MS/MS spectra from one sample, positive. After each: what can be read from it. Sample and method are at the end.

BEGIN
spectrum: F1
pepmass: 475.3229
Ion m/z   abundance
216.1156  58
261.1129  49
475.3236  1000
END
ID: [M+Na]+ of C24H44N4O4; best candidate, uncertain: O=C1CCCCCNC(=O)CCCCCNC(=O)CCCCCNC(=O)CCCCCN1. Another ion of the same compound would help confirm this. (p = 0.56). Observed at 4.0 min.

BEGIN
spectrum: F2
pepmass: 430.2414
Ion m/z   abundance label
100.0504  42
102.0918  162       C5H12NO+
115.0395  119       C5H7O3+ (piece *C(=O)CCC(=O)OC)
123.1161  188       C9H15+
159.0653  373       C7H11O4+ (piece *CCOC(=O)CCC(=O)OC)
176.0889  45
216.1217  1000      C10H18NO4+
217.1220  182       C14H17O2+
242.1348  88
430.2397  173       C21H36NO8+ precursor
END
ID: Likely COC(=O)CCC(=O)OCCN1C(C)(C)CC(OC(=O)CCC(=O)OC)CC1(C)C (C21H35NO8, [M+H]+). (p = 0.78). Observed at 4.2 min.
Possible structures for C21H35NO8 [M+H]+ (probability): COC(=O)CCC(=O)OCCN1C(C)(C)CC(OC(=O)CCC(=O)OC)CC1(C)C: 78%; not listed: 22%

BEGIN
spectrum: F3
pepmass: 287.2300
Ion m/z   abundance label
127.1118  157       C8H15O+ (piece *C(=O)CCCCCCC)
184.1681  1000      C11H22NO+ (piece *CCCNC(=O)CCCCCCC)
185.1710  112
END
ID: Likely carboxymethyl-dimethyl-[3-(octanoylamino)propyl]azanium, CCCCCCCC(=O)NCCC[N+](C)(C)CC(=O)[O-] (C15H30N2O3, [M+H]+). This scan alone may not settle the call. (p = 0.72). Observed at 4.6 min.
Possible structures for C15H30N2O3 [M+H]+ (probability): carboxymethyl-dimethyl-[3-(octanoylamino)propyl]azanium, CCCCCCCC(=O)NCCC[N+](C)(C)CC(=O)[O-]: 72%; not listed: 28%

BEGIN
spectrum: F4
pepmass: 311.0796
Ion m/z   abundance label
92.0502   60        C6H6N+ (piece *c1ccc(N)cc1)
108.0444  369       C6H6NO+
109.0471  42
141.0523  69
154.0605  159       C6H8N3O2+ (piece *Nc1cc(OC)nc(OC)n1)
155.0670  78
156.0104  343       C6H6NO2S+ (piece *S(=O)(=O)c1ccc(N)cc1)
156.0758  1000      C6H10N3O2+ (piece *Nc1cc(OC)nc(OC)n1)
157.0798  53
173.0574  131
218.0212  86
230.0778  67
245.1015  145       C12H13N4O2+ (loss of H2O2S)
311.0786  172       C12H15N4O4S+ precursor
END
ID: Likely Sulfadimethoxine, COc1cc(NS(=O)(=O)c2ccc(N)cc2)nc(OC)n1 (C12H14N4O4S, [M+H]+). Class: Benzene and substituted derivatives. (p = 0.78). Observed at 4.9 min.
Possible structures for C12H14N4O4S [M+H]+ (probability): Sulfadimethoxine, COc1cc(NS(=O)(=O)c2ccc(N)cc2)nc(OC)n1: 78%; sulphamoprine, COc1cc(OC)nc(NS(=O)(=O)c2ccc(N)cc2)n1: 9%; Sulfadoxine, COc1ncnc(NS(=O)(=O)c2ccc(N)cc2)c1OC: 5%; not listed: 8%

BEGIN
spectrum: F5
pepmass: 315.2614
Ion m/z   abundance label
155.1414  120       C10H19O+ (loss of C7H16N2O2)
212.1992  1000      C13H26NO+ (loss of C4H9NO2)
213.2024  135
END
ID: [M+H]+ of C17H34N2O3; best candidate, uncertain: 2-[3-(decanoylamino)propyl-dimethylazaniumyl]acetate, CCCCCCCCCC(=O)NCCC[N+](C)(C)CC(=O)[O-]. (p = 0.54). Observed at 5.5 min.
Possible structures for C17H34N2O3 [M+H]+ (probability): 2-[3-(decanoylamino)propyl-dimethylazaniumyl]acetate, CCCCCCCCCC(=O)NCCC[N+](C)(C)CC(=O)[O-]: 54%; not listed: 46%

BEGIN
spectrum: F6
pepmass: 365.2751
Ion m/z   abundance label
126.0516  173       C4H9NNaO2+
182.1876  130
183.1719  73
240.2296  1000      C15H30NO+ (loss of C4H8NNaO2)
241.2327  172
262.2107  521
263.2154  69
307.2693  792       C17H36N2NaO+ (loss of C2H2O2)
308.2730  144
319.1404  50
365.2747  338       C19H38N2NaO3+ precursor
END
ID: [M+Na]+ of C19H38N2O3; probably Lauramidopropyl betaine, CCCCCCCCCCCC(=O)NCCC[N+](C)(C)CC(=O)[O-] or a near isomer. Another ion of the same compound would help confirm this. (p = 0.89). Observed at 6.3 min.

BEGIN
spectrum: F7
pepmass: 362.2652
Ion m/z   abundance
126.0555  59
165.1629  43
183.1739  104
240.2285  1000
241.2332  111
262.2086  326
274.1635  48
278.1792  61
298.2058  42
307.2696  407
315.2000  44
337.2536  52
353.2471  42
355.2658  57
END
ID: Composition C20H37NNaO3+; not identified further. Another ion of the same compound would help confirm this. Observed at 6.3 min.

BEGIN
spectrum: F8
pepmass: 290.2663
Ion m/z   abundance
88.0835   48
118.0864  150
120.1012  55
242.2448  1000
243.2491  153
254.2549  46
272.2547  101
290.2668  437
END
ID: Tentative composition C16H36NO3+. Another ion of the same compound would help confirm this. Much of the strong signal is not assigned to this ion. Observed at 6.5 min.

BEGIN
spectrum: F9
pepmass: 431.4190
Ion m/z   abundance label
107.0843  125       C8H11+
118.0869  165       C5H12NO2+
119.0860  377       C9H11+
135.0793  151       C9H11O+
136.9223  54
146.1168  645       C7H16NO2+
147.1185  94
298.3071  244       C19H40NO+ (loss of C6H15NO2)
299.3116  92
326.3384  1000      C21H44NO+ (loss of C4H11NO2)
327.3430  194
431.4171  244       C25H55N2O3+ precursor
END
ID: [M+H]+ of C25H54N2O3; probably CCCCCCCCCCCCCCCCN(CCO)CCCN(CCO)CCO or a near isomer. (p = 0.71). Observed at 7.0 min.
Possible structures for C25H54N2O3 [M+H]+ (probability): CCCCCCCCCCCCCCCCN(CCO)CCCN(CCO)CCO: 71%; not listed: 29%

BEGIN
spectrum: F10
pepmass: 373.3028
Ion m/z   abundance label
253.2139  77        C16H29O2+ (loss of C4H12N2O2)
254.2454  126       C16H32NO+ (loss of C4H9NO3)
268.2608  1000      C17H34NO+ (loss of C3H7NO3)
269.2645  240
END
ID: Tentatively CCCCCCCCCCCCCC(=O)NCCN(CCO)CC(=O)O or a related isomer (C20H40N2O4, [M+H]+). This scan alone may not settle the call. (p = 0.68). Observed at 7.0 min.
Possible structures for C20H40N2O4 [M+H]+ (probability): CCCCCCCCCCCCCC(=O)NCCN(CCO)CC(=O)O: 68%; not listed: 32%

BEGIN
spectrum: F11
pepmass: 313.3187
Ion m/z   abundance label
211.2026  46
268.2604  1000      C17H34NO+ (loss of C2H7N)
269.2628  121
313.3154  113
END
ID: [M+H]+ of C19H40N2O; probably N-[3-(dimethylamino)propyl]tetradecanamide, CCCCCCCCCCCCCC(=O)NCCCN(C)C or a near isomer. (p = 0.81). Observed at 7.2 min.
Possible structures for C19H40N2O [M+H]+ (probability): N-[3-(dimethylamino)propyl]tetradecanamide, CCCCCCCCCCCCCC(=O)NCCCN(C)C: 81%; not listed: 19%

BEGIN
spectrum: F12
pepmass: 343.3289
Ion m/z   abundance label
255.2298  396       C16H31O2+ (loss of C4H12N2)
256.2345  41
282.2760  1000      C18H36NO+ (loss of C2H7NO)
283.2789  411
326.3027  122       C20H40NO2+ (loss of NH3)
END
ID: Ion C20H43N2O2+, likely [M+H]+ of C20H42N2O2; structure open. (p = 0.98). Observed at 7.7 min.
Possible structures for C20H42N2O2 [M+H]+ (probability): N-[2-(2-hydroxyethylamino)ethyl]hexadecanamide, CCCCCCCCCCCCCCCC(=O)NCCNCCO: 30%; CCCCCCCCCCCCCCCC(=O)N(CCN)CCO (in silico): 9%; not listed: 61%

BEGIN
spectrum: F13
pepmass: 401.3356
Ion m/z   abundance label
136.9234  44
281.2441  1000      C18H33O2+ (loss of C4H12N2O2)
282.2759  963       C18H36NO+ (loss of C4H9NO3)
283.2776  281
284.2813  45
399.3058  49
401.3372  47        C22H45N2O4+ precursor
END
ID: Tentative composition C22H45N2O4+. (p = 0.72). Observed at 7.7 min.
Possible structures for C22H44N2O4 [M+H]+ (probability): CCCCCCCCCCCCCCCC(=O)NCCN(CCO)CC(=O)O: 46%; not listed: 54%

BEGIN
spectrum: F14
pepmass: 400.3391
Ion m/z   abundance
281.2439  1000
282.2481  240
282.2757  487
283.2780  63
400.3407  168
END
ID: Tentative composition C23H46NO4+. This scan alone may not settle the call. Much of the strong signal is not assigned to this ion. Observed at 7.7 min.

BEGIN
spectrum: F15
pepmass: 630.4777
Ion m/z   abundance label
117.0909  89        C6H13O2+
133.0853  1000      C6H13O3+
134.0889  76
155.1790  195       C11H23+
161.1144  95
175.0964  113       C8H15O4+
177.1098  597
199.2010  221
221.1367  215       C10H21O5+
243.2285  306
244.2288  71        C14H30NO2+
265.1635  76        C12H25O6+
287.2548  169       C17H35O3+
288.2545  65        C16H34NO3+
309.1906  53        C14H29O7+
371.2268  89        C16H35O9+
459.2741  181
460.2845  79
551.3057  145
552.3017  58
553.3074  86
569.4268  55        C29H61O10+ (loss of C2H7NO)
613.4528  193       C31H65O11+ (loss of NH3)
614.4513  143       C30H64NO11+ (loss of CH4)
630.4752  309       C31H68NO11+ precursor
END
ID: Ion C31H68NO11+, likely [M+NH4]+ of C31H64O11; structure open. (p = 0.89). Observed at 8.2 min.
Possible structures for C31H64O11 [M+NH4]+ (probability): CCCCCCCCCCCOCCOCCOCCOCCOCCOCCOCCOCCOCCOCCO: 48%; not listed: 52%

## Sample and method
Source given for the study: Homo sapiens
MS platform: maXis
Run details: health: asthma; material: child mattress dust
Title: Mattress Dust
Tags: asthma
Repository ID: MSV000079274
